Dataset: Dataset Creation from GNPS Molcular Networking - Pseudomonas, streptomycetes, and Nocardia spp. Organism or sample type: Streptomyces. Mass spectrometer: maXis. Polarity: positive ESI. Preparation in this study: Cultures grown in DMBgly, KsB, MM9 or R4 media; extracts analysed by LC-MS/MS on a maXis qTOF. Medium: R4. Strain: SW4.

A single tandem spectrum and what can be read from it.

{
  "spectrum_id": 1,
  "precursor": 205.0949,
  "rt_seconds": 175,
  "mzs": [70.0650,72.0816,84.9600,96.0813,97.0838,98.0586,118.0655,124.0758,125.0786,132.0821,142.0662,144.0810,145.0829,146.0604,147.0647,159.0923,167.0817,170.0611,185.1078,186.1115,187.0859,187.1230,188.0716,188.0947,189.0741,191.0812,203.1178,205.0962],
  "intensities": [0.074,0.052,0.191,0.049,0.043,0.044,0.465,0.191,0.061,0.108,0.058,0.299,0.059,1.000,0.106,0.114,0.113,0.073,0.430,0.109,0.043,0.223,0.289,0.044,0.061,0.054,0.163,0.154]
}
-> Low-mass fragments fit 167.0817 C8H11N2O2+, 124.0758 C7H10NO+, 70.0650 C4H8N+.
